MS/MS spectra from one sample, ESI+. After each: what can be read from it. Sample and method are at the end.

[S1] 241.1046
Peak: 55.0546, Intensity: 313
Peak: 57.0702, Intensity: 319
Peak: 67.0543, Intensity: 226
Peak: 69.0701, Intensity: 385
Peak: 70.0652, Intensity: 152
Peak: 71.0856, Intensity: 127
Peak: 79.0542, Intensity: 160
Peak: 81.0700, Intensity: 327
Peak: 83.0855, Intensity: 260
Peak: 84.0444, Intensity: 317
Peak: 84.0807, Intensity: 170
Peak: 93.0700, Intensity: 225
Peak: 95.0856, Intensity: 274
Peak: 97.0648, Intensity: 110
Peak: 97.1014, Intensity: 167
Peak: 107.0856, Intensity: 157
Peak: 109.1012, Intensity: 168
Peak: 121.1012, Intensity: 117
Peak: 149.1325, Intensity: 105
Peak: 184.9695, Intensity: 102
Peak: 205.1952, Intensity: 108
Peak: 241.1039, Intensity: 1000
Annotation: Low-mass fragments fit 109.1012 C8H13+, 97.1014 C7H13+, 97.0648 C6H9O+, 95.0856 C7H11+, 84.0807 C5H10N+, 84.0444 C4H6NO+, 83.0855 C6H11+, 81.0700 C6H9+, 79.0542 C6H7+, 71.0856 C5H11+, 70.0652 C4H8N+, 69.0701 C5H9+, 67.0543 C5H7+, 57.0702 C4H9+, 55.0546 C4H7+. Possible markers: 84.0807 (lysine or pipecolate immonium), 84.0444 (glutamate or glutamine fragment), 70.0652 (proline immonium). Retention 70 s.

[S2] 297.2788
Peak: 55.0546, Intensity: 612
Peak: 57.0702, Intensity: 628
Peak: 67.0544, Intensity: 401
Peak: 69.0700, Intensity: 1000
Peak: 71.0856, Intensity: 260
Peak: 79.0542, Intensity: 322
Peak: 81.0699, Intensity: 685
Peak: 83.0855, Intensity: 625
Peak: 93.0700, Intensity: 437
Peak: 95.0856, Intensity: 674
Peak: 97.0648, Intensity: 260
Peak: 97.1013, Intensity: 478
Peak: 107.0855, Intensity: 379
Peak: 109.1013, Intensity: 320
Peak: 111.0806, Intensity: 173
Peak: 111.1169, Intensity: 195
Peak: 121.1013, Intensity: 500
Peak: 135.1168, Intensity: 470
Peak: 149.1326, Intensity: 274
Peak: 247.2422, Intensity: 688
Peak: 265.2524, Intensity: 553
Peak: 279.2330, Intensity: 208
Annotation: A weak lead: FA 18:1 methyl ester, C19H36O2, [M+H]+. (p = 0.65). Retention 71 s.
Peak formulas, by exact mass: 265.2524 C18H33O+ (CH4O lost); 247.2422 C18H31+ (CH6O2 lost); 149.1326 C11H17+ (C8H20O2 lost); 135.1168 C10H15+ (C9H22O2 lost); 121.1013 C9H13+ (C10H24O2 lost); 111.1169 C8H15+ (C11H22O2 lost); 111.0806 C7H11O+ (C12H26O lost); 109.1013 C8H13+ (C11H24O2 lost); 107.0855 C8H11+ (C11H26O2 lost); 97.1013 C7H13+; 97.0648 C6H9O+; 95.0856 C7H11+; 93.0700 C7H9+; 83.0855 C6H11+; 81.0699 C6H9+; 79.0542 C6H7+; 71.0856 C5H11+; 69.0700 C5H9+; 67.0544 C5H7+; 57.0702 C4H9+; 55.0546 C4H7+

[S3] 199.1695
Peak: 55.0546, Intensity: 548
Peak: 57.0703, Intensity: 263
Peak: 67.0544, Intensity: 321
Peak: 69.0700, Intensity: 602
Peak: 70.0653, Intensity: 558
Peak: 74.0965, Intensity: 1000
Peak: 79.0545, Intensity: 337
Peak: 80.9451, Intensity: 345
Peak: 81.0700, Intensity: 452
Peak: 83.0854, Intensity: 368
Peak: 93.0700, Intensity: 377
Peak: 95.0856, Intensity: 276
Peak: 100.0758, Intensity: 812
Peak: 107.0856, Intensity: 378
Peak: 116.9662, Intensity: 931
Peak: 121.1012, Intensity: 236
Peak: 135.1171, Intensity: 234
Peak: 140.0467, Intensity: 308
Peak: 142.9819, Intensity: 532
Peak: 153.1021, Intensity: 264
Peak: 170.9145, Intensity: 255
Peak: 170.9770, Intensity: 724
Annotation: Low-mass fragments fit 95.0856 C7H11+, 83.0854 C6H11+, 81.0700 C6H9+, 69.0700 C5H9+, 67.0544 C5H7+, 57.0703 C4H9+, 55.0546 C4H7+. Retention 72 s.

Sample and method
Sample origin: Mus musculus
Acquired on: Q Exactive
Study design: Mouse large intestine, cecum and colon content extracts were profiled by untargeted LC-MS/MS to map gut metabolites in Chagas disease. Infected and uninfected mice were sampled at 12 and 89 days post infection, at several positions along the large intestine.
Treatment: Trypanosoma cruzi infection
Time: 89 days post infection
Method: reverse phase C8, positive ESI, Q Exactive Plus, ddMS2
Health: Chagas disease
Setting: 5 cm from anus
Material: large intestine tissue
Study: Mice GIMap Large-Intestine Positive
